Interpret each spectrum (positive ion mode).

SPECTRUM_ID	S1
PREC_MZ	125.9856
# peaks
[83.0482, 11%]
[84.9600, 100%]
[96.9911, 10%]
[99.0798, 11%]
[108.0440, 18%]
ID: Reads as inorganic or metal-containing ion. This scan alone may not settle the call. (p = 0.75). Observed at 150 s.

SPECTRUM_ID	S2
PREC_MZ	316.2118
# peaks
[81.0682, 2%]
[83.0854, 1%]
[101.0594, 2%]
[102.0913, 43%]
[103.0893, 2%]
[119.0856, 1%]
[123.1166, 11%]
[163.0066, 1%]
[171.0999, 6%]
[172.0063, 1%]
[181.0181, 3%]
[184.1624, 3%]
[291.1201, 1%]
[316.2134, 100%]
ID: Small ions: 123.1166 C9H15+, 102.0913 C5H12NO+. Ranked ion formulas (unconfirmed): C16H30NO5+ (score 0.49, explains 47%). Observed at 156 s.

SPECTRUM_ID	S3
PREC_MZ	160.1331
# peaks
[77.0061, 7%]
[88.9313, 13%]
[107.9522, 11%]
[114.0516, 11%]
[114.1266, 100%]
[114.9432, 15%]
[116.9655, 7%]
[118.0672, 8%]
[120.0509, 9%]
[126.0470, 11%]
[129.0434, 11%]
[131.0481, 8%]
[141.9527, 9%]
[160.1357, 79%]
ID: Neutral losses: CH2O2 to 114.1266. Small ions: 114.1266 C7H16N+. Ranked ion formulas (unconfirmed): C8H18NO2+ (score 0.09, explains 18%). Observed at 156 s.

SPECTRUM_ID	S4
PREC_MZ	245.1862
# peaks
[85.0469, 5%]
[86.0960, 100%] "C5H12N+"
[124.0851, 4%]
[130.0508, 14%]
[131.0524, 10%]
[133.1010, 8%] "C10H13+"
[147.9781, 7%]
[148.0779, 6%]
[170.0896, 5%]
[184.9395, 5%]
[185.9933, 6%]
[199.1776, 5%]
[237.0786, 6%]
[245.1835, 15%] "precursor"
ID: Ion C12H25N2O3+, likely [M+H]+ of C12H24N2O3; structure open. Likely class: Carboxylic acids and derivatives. (p = 0.90). Observed at 157 s.
Structure candidates for C12H24N2O3 [M+H]+, most likely first: Leucylleucine, CC(C)CC(N)C(=O)NC(CC(C)C)C(=O)O: 0.26 | H-Leu-Ile-OH, CCC(C)C(NC(=O)C(N)CC(C)C)C(=O)O: 0.11 | H-Ile-Leu-OH, CCC(C)C(N)C(=O)NC(CC(C)C)C(=O)O: 0.04 | Isoleucylisoleucine, CCC(C)C(N)C(=O)NC(C(=O)O)C(C)CC: 0.04 | none of these: 0.55

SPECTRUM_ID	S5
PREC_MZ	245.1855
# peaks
[83.0235, 9%] "C3H3N2O+"
[85.1019, 9%] "C6H13+"
[86.0958, 100%] "C5H12N+"
[100.0771, 9%]
[107.0473, 8%]
[114.9805, 10%]
[118.0672, 11%]
[127.0110, 10%]
[137.0453, 11%]
[150.9410, 10%]
[160.9860, 10%]
[195.0897, 8%]
[199.0295, 12%]
[245.1870, 44%] "precursor"
ID: Ion C12H25N2O3+, likely [M+H]+ of C12H24N2O3; structure open. Likely class: Carboxylic acids and derivatives. (p = 0.82). Observed at 161 s.
Structure candidates for C12H24N2O3 [M+H]+, most likely first: Leucylleucine, CC(C)CC(N)C(=O)NC(CC(C)C)C(=O)O: 0.13 | H-Leu-Ile-OH, CCC(C)C(NC(=O)C(N)CC(C)C)C(=O)O: 0.06 | none of these: 0.81

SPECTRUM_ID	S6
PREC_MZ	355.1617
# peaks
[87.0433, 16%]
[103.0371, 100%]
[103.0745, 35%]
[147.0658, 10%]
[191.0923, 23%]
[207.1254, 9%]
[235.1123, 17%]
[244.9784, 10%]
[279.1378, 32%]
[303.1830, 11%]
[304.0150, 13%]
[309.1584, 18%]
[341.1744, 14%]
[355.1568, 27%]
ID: Small ions: 87.0433 C4H7O2+. Observed at 161 s.

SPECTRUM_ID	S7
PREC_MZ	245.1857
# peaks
[86.0956, 100%] "C5H12N+"
[87.0924, 10%] "C4H11N2+"
[101.0558, 6%]
[132.9697, 6%]
[133.1039, 7%]
[148.0822, 12%]
[163.0028, 11%]
[165.0201, 6%]
[181.0134, 12%]
[199.0281, 9%]
[200.1132, 7%]
[200.1879, 8%]
[201.1435, 8%]
[228.0944, 7%]
ID: Ion C12H25N2O3+, likely [M+H]+ of C12H24N2O3; structure open. Likely class: Carboxylic acids and derivatives. (p = 0.90). Observed at 162 s.
Structure candidates for C12H24N2O3 [M+H]+, most likely first: Leucylleucine, CC(C)CC(N)C(=O)NC(CC(C)C)C(=O)O: 0.11 | H-Leu-Ile-OH, CCC(C)C(NC(=O)C(N)CC(C)C)C(=O)O: 0.05 | none of these: 0.84

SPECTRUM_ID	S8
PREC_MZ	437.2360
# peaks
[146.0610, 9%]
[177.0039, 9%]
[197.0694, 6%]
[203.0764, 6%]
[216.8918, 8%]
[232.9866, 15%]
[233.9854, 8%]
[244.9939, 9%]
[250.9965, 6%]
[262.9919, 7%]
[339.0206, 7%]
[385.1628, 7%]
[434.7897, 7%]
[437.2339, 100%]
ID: Ion formula C18H38NaO10+; adduct and structure open. Another ion of the same compound would help confirm this. Observed at 162 s.

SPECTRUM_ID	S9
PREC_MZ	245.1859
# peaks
[84.9587, 5%]
[86.0962, 100%] "C5H12N+"
[87.0985, 23%]
[89.9748, 4%]
[129.0697, 4%]
[132.1005, 10%] "C6H14NO2+"
[135.9602, 3%]
[165.0133, 4%]
[173.0098, 5%]
[181.0130, 3%]
[181.0415, 7%]
[200.0797, 4%]
[227.1435, 4%]
[245.1857, 24%] "precursor"
ID: Ion C12H25N2O3+, likely [M+H]+ of C12H24N2O3; structure open. Likely class: Carboxylic acids and derivatives. This scan alone may not settle the call. (p = 0.84). Observed at 163 s.
Structure candidates for C12H24N2O3 [M+H]+, most likely first: Leucylleucine, CC(C)CC(N)C(=O)NC(CC(C)C)C(=O)O: 0.24 | H-Leu-Ile-OH, CCC(C)C(NC(=O)C(N)CC(C)C)C(=O)O: 0.09 | H-Ile-Leu-OH, CCC(C)C(N)C(=O)NC(CC(C)C)C(=O)O: 0.04 | none of these: 0.63

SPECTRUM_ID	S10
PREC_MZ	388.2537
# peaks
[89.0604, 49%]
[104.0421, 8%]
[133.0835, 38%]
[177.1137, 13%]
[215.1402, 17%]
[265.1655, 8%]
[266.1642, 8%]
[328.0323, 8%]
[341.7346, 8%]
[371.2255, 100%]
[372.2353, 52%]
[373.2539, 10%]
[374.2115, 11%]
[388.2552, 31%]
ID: [M+NH4]+ of C16H34O9, probably Octaethylene glycol, OCCOCCOCCOCCOCCOCCOCCOCCO. Observed at 166 s.

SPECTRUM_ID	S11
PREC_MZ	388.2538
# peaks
[89.0586, 42%] "C4H9O2+ (piece *CCOCCO)"
[104.0420, 5%]
[132.0752, 4%]
[133.0855, 42%] "C6H13O3+ (piece *CCOCCOCCO)"
[134.0888, 4%]
[177.1102, 27%]
[239.1534, 5%]
[283.1770, 7%]
[327.1998, 5%] "C14H31O8+ (piece *OCCOCCOCCOCCOCCOCCOCCO)"
[333.9292, 4%]
[371.2271, 100%] "C16H35O9+ (loss of NH3)"
[372.2324, 16%]
[373.2452, 6%]
[388.2574, 17%] "precursor"
ID: [M+NH4]+ of C16H34O9, probably Octaethylene glycol, OCCOCCOCCOCCOCCOCCOCCOCCO. This scan alone may not settle the call. (p = 0.79). Observed at 167 s.
Structure candidates for C16H34O9 [M+NH4]+, most likely first: Octaethylene glycol, OCCOCCOCCOCCOCCOCCOCCOCCO: 0.79 | none of these: 0.21

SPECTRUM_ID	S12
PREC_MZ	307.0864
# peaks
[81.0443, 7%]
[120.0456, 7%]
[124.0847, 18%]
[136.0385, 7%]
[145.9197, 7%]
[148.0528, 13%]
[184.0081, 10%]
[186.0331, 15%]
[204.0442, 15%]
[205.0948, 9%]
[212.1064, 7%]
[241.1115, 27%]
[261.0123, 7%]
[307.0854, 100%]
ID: Tentative composition C13H15N4O3S+. Observed at 167 s.

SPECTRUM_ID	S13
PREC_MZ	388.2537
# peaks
[89.0580, 35%]
[133.0868, 50%]
[133.9699, 7%]
[134.0896, 8%]
[177.1144, 24%] "C11H15NO+•"
[182.9491, 9%]
[206.9111, 8%]
[212.0979, 10%]
[221.1367, 8%]
[327.1940, 8%]
[343.9603, 8%]
[371.2246, 100%] "C16H35O9+ (loss of NH3)"
[372.2289, 12%]
[386.0488, 8%]
ID: Tentative composition C16H38NO9+. (p = 0.74). Observed at 168 s.

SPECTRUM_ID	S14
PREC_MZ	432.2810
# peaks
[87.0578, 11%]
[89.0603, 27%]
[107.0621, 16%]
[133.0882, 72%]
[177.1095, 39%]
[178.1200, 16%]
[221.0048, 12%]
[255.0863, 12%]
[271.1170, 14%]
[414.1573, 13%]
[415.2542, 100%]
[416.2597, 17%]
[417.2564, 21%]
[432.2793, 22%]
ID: Neutral losses: NH3 to 415.2542. Observed at 174 s.

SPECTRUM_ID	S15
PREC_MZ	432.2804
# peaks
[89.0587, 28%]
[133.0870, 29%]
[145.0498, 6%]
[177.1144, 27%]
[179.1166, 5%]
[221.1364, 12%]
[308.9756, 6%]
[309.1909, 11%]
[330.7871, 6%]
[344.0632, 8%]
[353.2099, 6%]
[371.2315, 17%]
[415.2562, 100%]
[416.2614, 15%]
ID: Tentative composition C18H42NO10+. Another ion of the same compound would help confirm this. Observed at 175 s.

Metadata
Species: Homo sapiens
Acquired on: maXis 4G
Preparation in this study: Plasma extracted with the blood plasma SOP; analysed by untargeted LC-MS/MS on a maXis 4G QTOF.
Clinical group: healthy
Material: blood plasma
Data set: Nobel twin study blood plasma
